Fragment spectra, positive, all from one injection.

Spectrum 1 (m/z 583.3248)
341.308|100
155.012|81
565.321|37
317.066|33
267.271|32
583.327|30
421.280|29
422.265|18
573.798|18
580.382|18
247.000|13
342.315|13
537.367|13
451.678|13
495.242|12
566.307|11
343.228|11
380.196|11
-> Main product ions: 421.280 C21H41O8+, 341.308 C21H41O3+, 267.271 C18H35O+. Tentatively the lipid LPI 18:0 (C27H53O12P, [M+H-H2O]+). Observed at 8.4 min.

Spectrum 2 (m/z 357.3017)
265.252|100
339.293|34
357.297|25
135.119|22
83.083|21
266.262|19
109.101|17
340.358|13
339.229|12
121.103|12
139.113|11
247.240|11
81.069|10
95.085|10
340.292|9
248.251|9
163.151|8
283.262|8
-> Neutral losses: H2O to 339.293. Composition C21H41O4+; not identified further. A better scan would help confirm this. Observed at 8.5 min.

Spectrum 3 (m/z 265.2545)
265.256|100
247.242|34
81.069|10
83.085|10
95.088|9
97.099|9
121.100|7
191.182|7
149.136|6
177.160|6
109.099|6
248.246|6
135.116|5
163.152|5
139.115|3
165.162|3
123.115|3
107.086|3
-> Composition C18H33O+; not identified further. A better scan would help confirm this. Observed at 8.5 min.

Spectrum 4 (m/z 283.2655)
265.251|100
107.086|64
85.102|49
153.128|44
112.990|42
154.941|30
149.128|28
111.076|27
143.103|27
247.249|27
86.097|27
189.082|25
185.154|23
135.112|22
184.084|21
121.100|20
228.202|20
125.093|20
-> Small ions: 85.102 C6H13+. Observed at 8.5 min.

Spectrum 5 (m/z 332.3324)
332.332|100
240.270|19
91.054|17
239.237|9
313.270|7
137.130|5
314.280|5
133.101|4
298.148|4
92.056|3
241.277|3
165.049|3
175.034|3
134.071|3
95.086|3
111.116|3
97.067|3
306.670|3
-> Fragment formulas: 240.270 C16H34N+, 111.116 C8H15+, 95.086 C7H11+. [M]+ of C23H42N; a weak lead is Benzyl-dimethyl-tetradecylammonium, CCCCCCCCCCCCCC[N+](C)(C)Cc1ccccc1 or something close to it. Observed at 8.4 min.

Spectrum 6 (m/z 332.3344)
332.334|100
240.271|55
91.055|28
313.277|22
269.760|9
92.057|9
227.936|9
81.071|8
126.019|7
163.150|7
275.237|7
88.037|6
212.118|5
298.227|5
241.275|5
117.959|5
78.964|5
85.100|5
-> [M]+ of C23H42N; a weak lead is Benzyl-dimethyl-tetradecylammonium, CCCCCCCCCCCCCC[N+](C)(C)Cc1ccccc1 or something close to it. Class: Benzene and substituted derivatives. A better scan would help confirm this. Confidence 0.52. Observed at 8.4 min.
Chance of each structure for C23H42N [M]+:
Benzyl-dimethyl-tetradecylammonium, CCCCCCCCCCCCCC[N+](C)(C)Cc1ccccc1 0.52
something else 0.48

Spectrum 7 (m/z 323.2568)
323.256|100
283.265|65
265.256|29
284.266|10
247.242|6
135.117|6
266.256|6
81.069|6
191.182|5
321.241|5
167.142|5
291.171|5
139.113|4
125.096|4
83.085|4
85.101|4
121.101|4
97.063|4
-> Fragments: 283.265 C18H35O2+, 135.117 C10H15+, 81.069 C6H9+. Tentative composition C18H36NaO3+. Confidence 0.85. Observed at 8.5 min.

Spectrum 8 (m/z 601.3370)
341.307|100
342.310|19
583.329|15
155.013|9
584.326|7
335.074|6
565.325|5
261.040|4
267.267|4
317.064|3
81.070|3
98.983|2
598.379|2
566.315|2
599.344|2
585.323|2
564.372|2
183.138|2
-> Neutral losses: H2O to 583.329. Peaks explained: 583.329 C27H52O11P+, 341.307 C21H41O3+, 335.074 C9H20O11P+. Probably LPI 18:0, C27H53O12P, as [M+H]+. Confidence 0.78. Observed at 8.4 min.

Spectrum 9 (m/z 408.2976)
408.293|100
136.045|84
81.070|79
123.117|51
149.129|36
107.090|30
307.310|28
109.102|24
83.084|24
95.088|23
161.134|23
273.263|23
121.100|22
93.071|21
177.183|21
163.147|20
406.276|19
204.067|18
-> Small ions: 149.129 C6H17N2O2+, 123.117 C9H15+, 81.070 C6H9+. Observed at 8.3 min.

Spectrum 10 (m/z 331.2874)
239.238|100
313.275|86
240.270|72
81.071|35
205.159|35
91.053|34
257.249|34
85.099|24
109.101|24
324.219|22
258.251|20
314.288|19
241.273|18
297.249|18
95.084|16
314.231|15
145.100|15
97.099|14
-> Composition C19H39O4+; not identified further. A better scan would help confirm this. Some main peaks are unassigned, so the spectrum may be mixed. Observed at 8.2 min.

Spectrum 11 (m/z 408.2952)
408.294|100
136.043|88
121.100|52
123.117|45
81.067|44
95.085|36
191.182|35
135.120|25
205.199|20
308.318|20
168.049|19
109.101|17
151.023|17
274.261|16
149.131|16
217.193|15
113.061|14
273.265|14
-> Composition C24H42NO2S+; not identified further. A better scan would help confirm this. Observed at 8.3 min.

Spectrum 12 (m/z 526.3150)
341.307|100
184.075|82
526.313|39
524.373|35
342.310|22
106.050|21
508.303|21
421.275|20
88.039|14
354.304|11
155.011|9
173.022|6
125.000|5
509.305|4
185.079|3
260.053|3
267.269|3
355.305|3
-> Fragments: 341.307 C21H41O3+, 184.075 C5H15NO4P+, 106.050 C3H8NO3+. Tentatively the lipid LPS 18:0 (C24H48NO9P, [M+H]+). Confidence 0.56. Observed at 8.4 min.

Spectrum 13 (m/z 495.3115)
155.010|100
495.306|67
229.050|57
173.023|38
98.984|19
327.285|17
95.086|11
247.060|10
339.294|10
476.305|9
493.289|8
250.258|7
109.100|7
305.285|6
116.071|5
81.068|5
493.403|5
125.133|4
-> Small ions: 116.071 C5H10NO2+, 95.086 C7H11+. Observed at 8.5 min.

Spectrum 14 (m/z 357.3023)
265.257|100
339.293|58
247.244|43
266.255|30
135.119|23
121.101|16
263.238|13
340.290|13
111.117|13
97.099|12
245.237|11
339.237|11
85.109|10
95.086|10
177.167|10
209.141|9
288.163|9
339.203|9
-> Neutral losses: H2O to 339.293. Peaks explained: 339.293 C21H39O3+, 247.244 C18H31+. Composition C21H41O4+; not identified further. Some main peaks are unassigned, so the spectrum may be mixed. Observed at 8.3 min.

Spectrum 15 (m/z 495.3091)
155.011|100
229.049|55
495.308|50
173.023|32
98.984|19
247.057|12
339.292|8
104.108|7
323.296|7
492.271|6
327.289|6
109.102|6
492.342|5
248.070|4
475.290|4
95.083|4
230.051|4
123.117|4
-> Probably LPG O-18:2, C24H47O8P, as [M+H]+. Confidence 0.72. Observed at 8.5 min.

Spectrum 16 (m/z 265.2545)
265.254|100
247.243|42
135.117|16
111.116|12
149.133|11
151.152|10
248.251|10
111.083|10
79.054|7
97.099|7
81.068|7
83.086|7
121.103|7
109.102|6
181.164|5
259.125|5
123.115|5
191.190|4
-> Fragments: 247.243 C18H31+, 149.133 C11H17+, 135.117 C10H15+, 111.116 C8H15+. Composition C18H33O+; not identified further. Confidence 0.98. Observed at 8.6 min.

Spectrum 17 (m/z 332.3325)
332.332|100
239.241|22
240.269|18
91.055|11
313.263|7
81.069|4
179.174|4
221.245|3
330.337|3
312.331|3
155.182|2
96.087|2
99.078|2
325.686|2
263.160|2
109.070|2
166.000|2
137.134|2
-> Peaks explained: 240.269 C16H34N+, 91.055 C7H7+. Tentative composition C23H42N+. Observed at 8.3 min.

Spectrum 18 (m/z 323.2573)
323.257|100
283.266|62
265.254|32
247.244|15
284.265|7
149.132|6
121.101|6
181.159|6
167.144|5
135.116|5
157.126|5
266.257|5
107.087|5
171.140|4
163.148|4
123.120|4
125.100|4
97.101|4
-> Main product ions: 283.266 C18H35O2+, 265.254 C18H33O+. Tentative composition C18H36NaO3+. Confidence 0.85. Observed at 8.5 min.

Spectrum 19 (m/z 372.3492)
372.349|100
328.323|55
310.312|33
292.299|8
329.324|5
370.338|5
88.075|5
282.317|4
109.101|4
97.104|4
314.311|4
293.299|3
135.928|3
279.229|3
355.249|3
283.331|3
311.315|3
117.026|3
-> Fragment formulas: 328.323 C20H42NO2+, 310.312 C20H40NO+, 88.075 C4H10NO+. Tentative composition C22H46NO3+. Confidence 0.89. Observed at 8.3 min.

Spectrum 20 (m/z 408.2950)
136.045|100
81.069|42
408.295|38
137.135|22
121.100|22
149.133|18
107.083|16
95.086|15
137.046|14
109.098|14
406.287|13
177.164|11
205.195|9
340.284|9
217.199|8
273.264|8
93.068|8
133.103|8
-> Tentative composition C24H42NO2S+. A better scan would help confirm this. Some main peaks are unassigned, so the spectrum may be mixed. Observed at 8.2 min.

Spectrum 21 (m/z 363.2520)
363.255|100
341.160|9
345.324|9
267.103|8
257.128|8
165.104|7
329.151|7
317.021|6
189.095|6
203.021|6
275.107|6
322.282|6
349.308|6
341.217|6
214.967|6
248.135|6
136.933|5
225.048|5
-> Tentative composition C20H36NaO4+. A better scan would help confirm this. Observed at 8.5 min.

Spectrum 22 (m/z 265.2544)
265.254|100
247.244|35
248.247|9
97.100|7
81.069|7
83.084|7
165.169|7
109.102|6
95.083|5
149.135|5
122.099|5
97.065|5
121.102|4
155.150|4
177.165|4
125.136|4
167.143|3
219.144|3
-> Neutral losses: H2O to 247.244. Assigned ions: 247.244 C18H31+, 81.069 C6H9+. C18H33O+; most likely C18H34O2 as [M+H-H2O]+. No structure assigned. Confidence 0.74. Observed at 8.5 min.

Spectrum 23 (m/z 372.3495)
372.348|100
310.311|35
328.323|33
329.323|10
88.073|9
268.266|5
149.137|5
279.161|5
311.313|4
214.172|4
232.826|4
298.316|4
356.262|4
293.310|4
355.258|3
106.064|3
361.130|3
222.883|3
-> Fragment formulas: 328.323 C20H42NO2+, 310.311 C20H40NO+, 268.266 C17H34NO+. Tentative composition C22H46NO3+. Confidence 0.78. Observed at 8.3 min.

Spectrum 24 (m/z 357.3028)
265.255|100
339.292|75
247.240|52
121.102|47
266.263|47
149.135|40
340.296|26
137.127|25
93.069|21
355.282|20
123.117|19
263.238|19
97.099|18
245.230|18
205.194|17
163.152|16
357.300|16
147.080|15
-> Neutral losses: H2O to 339.292. Tentative composition C21H41O4+. Observed at 8.3 min.

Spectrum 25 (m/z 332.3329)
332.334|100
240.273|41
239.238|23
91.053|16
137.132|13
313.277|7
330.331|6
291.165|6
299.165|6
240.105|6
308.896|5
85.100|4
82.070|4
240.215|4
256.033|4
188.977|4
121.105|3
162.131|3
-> Tentative composition C23H42N+. Observed at 8.3 min.

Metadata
Species: Mus musculus
Mass spectrometer: maXis
Sample: time: 11 months; extract: ethanol-water (9:1); health: NASH, obese, no b or t cells; antibiotics: none; method: reverse phase C18, ESI positive, maXis Impact HD; treatment: high-fat diet; genotype: Rag1 knockout; strain: C57Bl/6; material: feces
Data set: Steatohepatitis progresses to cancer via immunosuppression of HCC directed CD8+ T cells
